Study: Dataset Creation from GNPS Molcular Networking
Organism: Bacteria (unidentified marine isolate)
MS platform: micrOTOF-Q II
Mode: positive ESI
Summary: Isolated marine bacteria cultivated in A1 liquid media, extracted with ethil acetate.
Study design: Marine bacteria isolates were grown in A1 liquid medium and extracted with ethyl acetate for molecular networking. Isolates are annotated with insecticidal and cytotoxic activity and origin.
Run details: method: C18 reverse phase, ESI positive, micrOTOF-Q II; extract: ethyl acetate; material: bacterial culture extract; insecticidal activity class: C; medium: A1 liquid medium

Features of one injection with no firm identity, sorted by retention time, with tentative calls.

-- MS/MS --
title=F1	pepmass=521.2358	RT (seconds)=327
107.0487=452 [C7H7O+]
113.0699=66 [C5H9N2O+]
123.0772=27
136.0744=111 [C8H10NO+]
261.1241=999
262.1264=133
263.1196=38
Assignment: Composition C28H33N4O6+; not identified further. This scan alone may not settle the call. Confidence 0.95.

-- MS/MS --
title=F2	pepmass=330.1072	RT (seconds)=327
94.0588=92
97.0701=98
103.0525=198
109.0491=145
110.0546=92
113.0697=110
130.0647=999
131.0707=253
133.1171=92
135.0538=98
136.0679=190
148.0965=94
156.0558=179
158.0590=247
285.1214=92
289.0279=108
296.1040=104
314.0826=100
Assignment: Tentative formulas, best first: C16H16N3O5+ (score 0.23, explains 66%). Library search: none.

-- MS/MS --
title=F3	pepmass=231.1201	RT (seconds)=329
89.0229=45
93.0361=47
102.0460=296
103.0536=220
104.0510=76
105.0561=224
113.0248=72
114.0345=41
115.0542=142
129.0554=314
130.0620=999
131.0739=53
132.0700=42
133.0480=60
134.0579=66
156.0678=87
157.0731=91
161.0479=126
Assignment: Low-mass fragments fit 115.0542 C9H7+. Tentative formulas, best first: C11H19O5+ (score 0.11, explains 56%). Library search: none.

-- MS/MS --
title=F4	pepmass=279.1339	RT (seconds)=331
120.0798=77 [C8H10N+]
131.0610=64 [C8H7N2+]
132.0672=161
133.0671=25
147.0912=999 [C9H11N2+]
148.0939=107
279.1327=44 [C14H19N2O4+ (precursor)]
Assignment: Likely alpha-ribazole, Cc1cc2ncn(C3OC(CO)C(O)C3O)c2cc1C (C14H18N2O4, [M+H]+). Class: Nucleoside and nucleotide analogues. Confidence 0.81.
Chance of each structure for C14H18N2O4 [M+H]+: alpha-ribazole, Cc1cc2ncn(C3OC(CO)C(O)C3O)c2cc1C 0.81 | none of these 0.19

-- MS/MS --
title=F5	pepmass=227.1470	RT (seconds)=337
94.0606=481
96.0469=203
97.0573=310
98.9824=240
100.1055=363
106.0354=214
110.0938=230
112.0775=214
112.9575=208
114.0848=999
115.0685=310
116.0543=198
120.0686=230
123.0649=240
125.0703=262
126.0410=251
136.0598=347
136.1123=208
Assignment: No confident formula. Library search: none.

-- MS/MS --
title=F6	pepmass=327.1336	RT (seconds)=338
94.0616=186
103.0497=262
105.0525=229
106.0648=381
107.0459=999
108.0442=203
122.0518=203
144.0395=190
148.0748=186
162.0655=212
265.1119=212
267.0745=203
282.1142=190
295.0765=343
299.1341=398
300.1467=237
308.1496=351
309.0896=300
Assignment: Low-mass fragments fit 105.0525 C4H9O3+. No confident formula. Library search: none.

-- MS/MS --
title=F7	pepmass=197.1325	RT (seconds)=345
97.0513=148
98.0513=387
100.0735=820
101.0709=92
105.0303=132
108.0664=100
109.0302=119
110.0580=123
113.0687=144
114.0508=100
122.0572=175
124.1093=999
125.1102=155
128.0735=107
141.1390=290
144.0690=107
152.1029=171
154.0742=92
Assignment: No confident formula. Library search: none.

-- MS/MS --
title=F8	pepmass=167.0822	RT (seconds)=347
92.0532=134
94.0587=168
95.0518=48
96.0742=58
96.8768=28
104.0443=41
105.0566=61
106.0431=46
107.0614=178 [C6H7N2+]
108.0633=376
111.0505=46
121.0751=999 [C7H9N2+]
122.0705=205
123.0907=120 [C7H11N2+]
126.0599=59
135.0820=41
149.0593=59
150.0725=44
Assignment: C8H11N2O2+; most likely C8H10N2O2 as [M+H]+. No structure assigned. Confidence 0.80.
Chance of each structure for C8H10N2O2 [M+H]+: 2-(2-aminoanilino)acetic acid, Nc1ccccc1NCC(=O)O 0.16 | none of these 0.84

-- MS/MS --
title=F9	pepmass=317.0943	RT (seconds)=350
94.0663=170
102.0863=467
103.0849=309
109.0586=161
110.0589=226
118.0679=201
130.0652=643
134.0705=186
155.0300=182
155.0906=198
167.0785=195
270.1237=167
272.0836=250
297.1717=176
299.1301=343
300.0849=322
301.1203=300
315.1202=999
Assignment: Low-mass fragments fit 103.0849 C4H11N2O+, 94.0663 C6H8N+. No confident formula. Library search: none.

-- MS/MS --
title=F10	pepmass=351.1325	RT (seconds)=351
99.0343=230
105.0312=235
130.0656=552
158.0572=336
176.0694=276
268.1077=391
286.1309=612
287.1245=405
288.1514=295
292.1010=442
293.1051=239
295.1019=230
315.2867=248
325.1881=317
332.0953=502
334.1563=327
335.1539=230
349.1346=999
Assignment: No confident formula. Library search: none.

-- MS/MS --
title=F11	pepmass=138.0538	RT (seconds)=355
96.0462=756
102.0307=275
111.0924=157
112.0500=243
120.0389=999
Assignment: Best ion formula, uncertain: C7H8NO2+. Much of the strong signal is not assigned to this ion.

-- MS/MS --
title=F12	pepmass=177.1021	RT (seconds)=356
101.0347=23
102.0466=255
103.0514=554
104.0541=126
105.0549=45
107.0866=32
117.0620=33
118.0676=24
120.0584=43
130.0648=999 [C9H8N+]
131.0822=40
132.0630=25
133.0751=27
133.9258=25
158.0607=76
Assignment: C10H13N2O+; most likely C10H12N2O as [M+H]+. No structure assigned. Class: Indoles and derivatives. Confidence 0.89.

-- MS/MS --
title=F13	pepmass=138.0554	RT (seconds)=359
92.0447=112
93.0381=27
94.0227=93
95.8813=48
96.0436=678 [C5H6NO+]
112.0335=149
120.0427=999 [C7H6NO+]
120.1309=50
121.0406=215
121.1055=45
138.0519=308
Assignment: Composition C7H8NO2+; not identified further. This scan alone may not settle the call. Confidence 0.98.

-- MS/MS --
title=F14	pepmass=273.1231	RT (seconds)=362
98.0568=103
106.0634=56 [C7H8N+]
110.0560=56
111.1134=38
115.0634=51
116.0621=48
118.0643=68 [C8H8N+]
124.0979=63
128.0807=40
130.0613=51
154.0620=60
167.0681=48 [C9H11O3+]
183.0764=70 [C8H11N2O3+]
197.1333=81
255.1163=113
256.1186=92
271.1094=99
273.1232=999 [C15H17N2O3+ (precursor)]
Assignment: C15H17N2O3+; most likely C15H16N2O3 as [M+H]+. No structure assigned. This scan alone may not settle the call. Confidence 0.73.

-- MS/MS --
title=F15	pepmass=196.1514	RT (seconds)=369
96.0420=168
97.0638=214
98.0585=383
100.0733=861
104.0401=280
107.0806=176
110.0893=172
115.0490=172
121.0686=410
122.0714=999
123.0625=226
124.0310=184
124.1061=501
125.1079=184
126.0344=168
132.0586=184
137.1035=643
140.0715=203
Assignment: No confident formula. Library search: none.

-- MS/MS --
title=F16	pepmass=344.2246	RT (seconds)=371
93.0676=84 [C7H9+]
103.0471=220
105.0670=562
121.0603=237
124.0600=102
129.0575=97
132.0616=82
133.0859=521 [C6H13O3+]
141.0678=82 [C11H9+]
145.0396=110
267.0989=82
283.1694=223
298.1902=97
324.1469=87
326.1037=82
327.2031=999 [C14H31O8+]
328.2019=113
342.1299=111
Assignment: Likely heptaethylene glycol, OCCOCCOCCOCCOCCOCCOCCO (C14H30O8, [M+NH4]+). This scan alone may not settle the call. Confidence 0.82.
Chance of each structure for C14H30O8 [M+NH4]+: heptaethylene glycol, OCCOCCOCCOCCOCCOCCOCCO 0.82 | none of these 0.18

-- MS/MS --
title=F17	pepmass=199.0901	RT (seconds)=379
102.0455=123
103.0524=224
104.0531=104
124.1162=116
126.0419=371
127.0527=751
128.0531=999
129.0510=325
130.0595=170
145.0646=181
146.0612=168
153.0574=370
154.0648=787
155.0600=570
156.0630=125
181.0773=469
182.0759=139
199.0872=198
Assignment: Precursor loses H2O to 181.0773. No confident formula. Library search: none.

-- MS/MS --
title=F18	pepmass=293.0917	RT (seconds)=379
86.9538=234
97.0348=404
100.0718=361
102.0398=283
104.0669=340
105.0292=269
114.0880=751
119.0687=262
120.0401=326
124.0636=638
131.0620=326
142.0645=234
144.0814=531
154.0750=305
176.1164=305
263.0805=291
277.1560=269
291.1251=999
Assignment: Precursor loses CH2O to 263.0805. No confident formula. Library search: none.

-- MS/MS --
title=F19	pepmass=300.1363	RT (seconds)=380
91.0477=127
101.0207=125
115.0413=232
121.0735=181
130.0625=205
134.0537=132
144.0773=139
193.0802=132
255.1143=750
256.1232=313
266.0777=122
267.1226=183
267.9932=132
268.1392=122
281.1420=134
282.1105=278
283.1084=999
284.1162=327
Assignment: Precursor loses NH3 to 283.1084, CH3NO to 255.1143. Tentative formulas, best first: C13H22N3O3S+ (score 0.32, explains 67%). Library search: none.

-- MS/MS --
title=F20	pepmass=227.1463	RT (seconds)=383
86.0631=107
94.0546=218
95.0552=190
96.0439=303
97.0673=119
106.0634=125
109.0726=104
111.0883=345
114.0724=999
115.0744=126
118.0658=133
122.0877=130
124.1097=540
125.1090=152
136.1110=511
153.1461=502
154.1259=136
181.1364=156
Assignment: Precursor loses C2H2O3 to 153.1461. No confident formula. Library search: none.

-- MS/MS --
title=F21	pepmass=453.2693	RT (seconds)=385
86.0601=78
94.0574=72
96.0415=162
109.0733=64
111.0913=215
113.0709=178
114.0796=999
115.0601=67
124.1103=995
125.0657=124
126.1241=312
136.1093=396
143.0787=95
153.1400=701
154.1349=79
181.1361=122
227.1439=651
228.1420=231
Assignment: Low-mass fragments fit 113.0709 C5H9N2O+, 86.0601 C4H8NO+. No confident formula. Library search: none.

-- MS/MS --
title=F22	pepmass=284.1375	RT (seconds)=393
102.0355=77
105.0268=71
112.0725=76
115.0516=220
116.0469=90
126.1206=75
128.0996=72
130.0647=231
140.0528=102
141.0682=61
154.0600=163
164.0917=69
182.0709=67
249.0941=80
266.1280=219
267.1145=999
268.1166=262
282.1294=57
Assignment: Precursor loses H2O to 266.1280. Tentative formulas, best first: C16H18N3O2+ (score 0.87, explains 51%). The first would be C16H17N3O2 as [M+H]+. Under C16H18N3O2+: main product ions: 267.1145 C16H15N2O2+, 266.1280 C16H16N3O+, 182.0709 C11H8N3+, 154.0600 C6H8N3O2+, 141.0682 C11H9+, 130.0647 C9H8N+. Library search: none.

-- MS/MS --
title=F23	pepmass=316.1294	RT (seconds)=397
98.0559=48
103.0488=46 [C3H7N2O2+]
123.0791=137 [C8H11O+]
128.0481=96 [C9H6N+]
133.0497=79 [C5H9O4+]
144.0426=53 [C9H6NO+]
145.0788=47
146.0678=121
156.0445=51 [C10H6NO+]
253.0892=101
270.1245=192 [C15H16N3O2+]
271.1288=55
280.1122=74
281.1029=50
298.1199=999 [C16H16N3O3+]
299.1193=349
300.1237=76
316.1333=131
Assignment: C16H18N3O4+; most likely C16H17N3O4 as [M+H]+. No structure assigned. This scan alone may not settle the call. Confidence 0.90.
Chance of each structure for C16H17N3O4 [M+H]+: Asperochramide D, O=C1NC(CC2(O)C(=O)Nc3ccccc32)C(=O)N2CCCC12 0.17 | O=C1C2CCCN2C(=O)C2(O)CC3(O)c4ccccc4NC3N12 (in silico) 0.03 | O=C1C2C(O)C3(O)c4ccccc4NC3N2C(=O)C2CCCN12 (in silico) 0.03 | none of these 0.77

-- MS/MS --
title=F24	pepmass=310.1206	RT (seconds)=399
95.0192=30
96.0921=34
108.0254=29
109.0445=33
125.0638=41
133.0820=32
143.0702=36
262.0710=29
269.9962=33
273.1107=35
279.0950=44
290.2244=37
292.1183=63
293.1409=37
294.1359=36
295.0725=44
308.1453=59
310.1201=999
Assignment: No confident formula. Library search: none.

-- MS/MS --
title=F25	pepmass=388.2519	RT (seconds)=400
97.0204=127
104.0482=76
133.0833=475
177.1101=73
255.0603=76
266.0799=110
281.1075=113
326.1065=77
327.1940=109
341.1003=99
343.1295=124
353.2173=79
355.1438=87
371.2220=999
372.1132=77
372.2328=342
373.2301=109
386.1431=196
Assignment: Best ion formula, uncertain: C16H38NO9+. This scan alone may not settle the call.
